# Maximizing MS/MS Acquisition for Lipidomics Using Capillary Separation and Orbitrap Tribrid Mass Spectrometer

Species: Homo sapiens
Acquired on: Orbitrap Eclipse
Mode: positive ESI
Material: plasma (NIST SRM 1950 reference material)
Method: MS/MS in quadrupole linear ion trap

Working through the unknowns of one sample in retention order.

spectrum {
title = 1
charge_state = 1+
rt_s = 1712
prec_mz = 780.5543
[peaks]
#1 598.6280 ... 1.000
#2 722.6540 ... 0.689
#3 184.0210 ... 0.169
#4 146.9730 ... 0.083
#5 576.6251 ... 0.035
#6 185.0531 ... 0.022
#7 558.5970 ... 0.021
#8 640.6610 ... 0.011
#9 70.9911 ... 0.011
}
Tentative composition C44H79NO8P+. Some main peaks are unassigned, so the spectrum may be mixed.

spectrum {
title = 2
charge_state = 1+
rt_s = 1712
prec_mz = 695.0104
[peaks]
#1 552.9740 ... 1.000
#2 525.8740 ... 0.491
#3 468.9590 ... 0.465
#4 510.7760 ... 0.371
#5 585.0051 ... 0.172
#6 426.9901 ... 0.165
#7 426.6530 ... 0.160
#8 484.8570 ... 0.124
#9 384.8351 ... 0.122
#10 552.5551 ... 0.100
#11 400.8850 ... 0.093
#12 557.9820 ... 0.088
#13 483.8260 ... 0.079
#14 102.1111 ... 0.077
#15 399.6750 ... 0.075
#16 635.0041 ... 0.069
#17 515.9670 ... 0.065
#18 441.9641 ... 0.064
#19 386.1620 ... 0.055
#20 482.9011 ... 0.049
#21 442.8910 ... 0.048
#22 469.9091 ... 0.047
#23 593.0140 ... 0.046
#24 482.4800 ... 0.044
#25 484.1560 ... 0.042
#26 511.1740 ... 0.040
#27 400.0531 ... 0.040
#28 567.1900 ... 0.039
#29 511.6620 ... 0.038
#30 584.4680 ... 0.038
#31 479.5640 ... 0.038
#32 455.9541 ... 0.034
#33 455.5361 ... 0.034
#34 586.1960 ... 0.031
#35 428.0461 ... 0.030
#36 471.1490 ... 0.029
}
Reads as inorganic or metal-containing ion. (p = 0.65)

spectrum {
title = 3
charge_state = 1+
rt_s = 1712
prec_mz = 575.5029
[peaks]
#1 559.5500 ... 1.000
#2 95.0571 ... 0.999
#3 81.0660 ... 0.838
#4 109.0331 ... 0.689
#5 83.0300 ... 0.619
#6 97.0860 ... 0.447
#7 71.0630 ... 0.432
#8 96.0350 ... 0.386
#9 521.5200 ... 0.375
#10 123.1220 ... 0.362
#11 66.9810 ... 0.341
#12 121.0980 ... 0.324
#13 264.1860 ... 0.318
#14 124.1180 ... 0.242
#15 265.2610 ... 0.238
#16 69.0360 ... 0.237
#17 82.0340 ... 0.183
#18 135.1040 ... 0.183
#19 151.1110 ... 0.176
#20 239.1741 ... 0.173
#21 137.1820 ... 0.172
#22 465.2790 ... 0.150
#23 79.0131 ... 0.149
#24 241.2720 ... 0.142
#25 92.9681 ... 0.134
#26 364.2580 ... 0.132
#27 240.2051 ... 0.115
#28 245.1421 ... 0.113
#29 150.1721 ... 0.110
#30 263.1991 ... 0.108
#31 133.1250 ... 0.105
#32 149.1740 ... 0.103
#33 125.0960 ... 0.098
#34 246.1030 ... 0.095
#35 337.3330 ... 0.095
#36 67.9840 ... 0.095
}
Ion formula C37H67O4+; adduct and structure open. A better scan would help confirm this. Some main peaks are unassigned, so the spectrum may be mixed.

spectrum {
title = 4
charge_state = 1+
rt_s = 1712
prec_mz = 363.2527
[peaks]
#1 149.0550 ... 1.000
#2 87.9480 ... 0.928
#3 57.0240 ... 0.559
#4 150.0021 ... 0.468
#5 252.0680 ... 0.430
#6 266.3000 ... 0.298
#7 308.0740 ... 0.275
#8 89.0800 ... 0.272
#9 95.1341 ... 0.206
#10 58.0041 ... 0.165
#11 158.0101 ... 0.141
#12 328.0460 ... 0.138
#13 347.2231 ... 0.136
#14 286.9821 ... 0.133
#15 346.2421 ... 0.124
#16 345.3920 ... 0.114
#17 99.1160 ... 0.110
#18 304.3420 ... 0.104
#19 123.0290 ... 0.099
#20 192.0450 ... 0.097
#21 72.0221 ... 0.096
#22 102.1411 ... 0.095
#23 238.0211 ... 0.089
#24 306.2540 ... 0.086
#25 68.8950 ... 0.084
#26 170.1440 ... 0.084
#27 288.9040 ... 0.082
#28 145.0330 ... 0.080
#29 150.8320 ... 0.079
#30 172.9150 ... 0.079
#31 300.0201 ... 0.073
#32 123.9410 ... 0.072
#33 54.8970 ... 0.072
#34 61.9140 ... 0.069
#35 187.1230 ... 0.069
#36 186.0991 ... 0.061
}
Tentative composition C22H35O4+. Some main peaks are unassigned, so the spectrum may be mixed.

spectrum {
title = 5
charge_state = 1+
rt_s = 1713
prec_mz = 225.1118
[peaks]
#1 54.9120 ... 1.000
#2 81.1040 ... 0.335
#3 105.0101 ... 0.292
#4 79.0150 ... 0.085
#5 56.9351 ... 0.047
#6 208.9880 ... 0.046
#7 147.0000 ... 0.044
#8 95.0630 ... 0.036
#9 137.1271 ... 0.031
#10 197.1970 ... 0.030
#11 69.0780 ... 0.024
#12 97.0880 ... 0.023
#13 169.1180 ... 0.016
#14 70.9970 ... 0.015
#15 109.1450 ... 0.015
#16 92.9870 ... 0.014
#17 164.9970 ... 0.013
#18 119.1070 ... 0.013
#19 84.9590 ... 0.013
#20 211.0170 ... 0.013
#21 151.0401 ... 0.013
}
Ion formula C12H17O4+; adduct and structure open. A better scan would help confirm this.

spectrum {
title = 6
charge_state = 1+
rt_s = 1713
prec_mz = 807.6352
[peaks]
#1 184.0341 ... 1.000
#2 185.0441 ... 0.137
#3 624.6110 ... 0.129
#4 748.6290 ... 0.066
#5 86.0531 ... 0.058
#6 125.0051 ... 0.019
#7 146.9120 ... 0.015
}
Tentative composition C45H89N2NaO6P+. A better scan would help confirm this.

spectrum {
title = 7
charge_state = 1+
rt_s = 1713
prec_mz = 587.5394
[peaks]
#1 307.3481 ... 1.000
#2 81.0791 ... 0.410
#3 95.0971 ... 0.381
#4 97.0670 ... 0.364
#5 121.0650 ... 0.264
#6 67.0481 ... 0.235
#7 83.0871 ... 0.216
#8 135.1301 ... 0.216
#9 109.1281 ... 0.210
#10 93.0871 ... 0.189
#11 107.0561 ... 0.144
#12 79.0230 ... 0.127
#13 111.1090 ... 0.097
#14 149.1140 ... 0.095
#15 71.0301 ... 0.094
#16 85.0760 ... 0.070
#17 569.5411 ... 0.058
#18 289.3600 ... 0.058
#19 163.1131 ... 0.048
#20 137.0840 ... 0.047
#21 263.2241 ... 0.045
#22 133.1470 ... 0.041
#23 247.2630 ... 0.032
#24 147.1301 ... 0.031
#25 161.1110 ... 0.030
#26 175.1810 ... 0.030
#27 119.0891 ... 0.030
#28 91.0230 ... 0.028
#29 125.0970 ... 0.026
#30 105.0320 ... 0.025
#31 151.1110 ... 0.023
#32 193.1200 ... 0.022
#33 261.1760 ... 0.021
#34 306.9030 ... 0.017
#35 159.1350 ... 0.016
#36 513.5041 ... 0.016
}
Ion formula C39H71O3+; adduct and structure open. A better scan would help confirm this. Some main peaks are unassigned, so the spectrum may be mixed.

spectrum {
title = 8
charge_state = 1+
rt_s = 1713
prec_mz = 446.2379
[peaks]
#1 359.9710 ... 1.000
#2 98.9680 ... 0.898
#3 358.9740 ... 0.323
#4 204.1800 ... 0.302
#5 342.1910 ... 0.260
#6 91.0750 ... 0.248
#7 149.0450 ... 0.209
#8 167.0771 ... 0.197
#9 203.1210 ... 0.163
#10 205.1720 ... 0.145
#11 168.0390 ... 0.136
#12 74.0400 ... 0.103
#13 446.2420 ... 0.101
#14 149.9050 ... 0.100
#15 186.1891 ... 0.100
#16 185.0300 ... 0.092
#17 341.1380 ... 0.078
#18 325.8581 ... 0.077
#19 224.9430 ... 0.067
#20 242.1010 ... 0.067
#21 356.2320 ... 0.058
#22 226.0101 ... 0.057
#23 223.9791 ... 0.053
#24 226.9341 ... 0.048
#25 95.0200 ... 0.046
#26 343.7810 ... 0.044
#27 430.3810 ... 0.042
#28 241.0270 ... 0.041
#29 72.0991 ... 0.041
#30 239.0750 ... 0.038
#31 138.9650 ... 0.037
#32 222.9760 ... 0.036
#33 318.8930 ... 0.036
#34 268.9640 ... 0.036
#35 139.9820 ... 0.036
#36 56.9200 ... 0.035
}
Unknown.
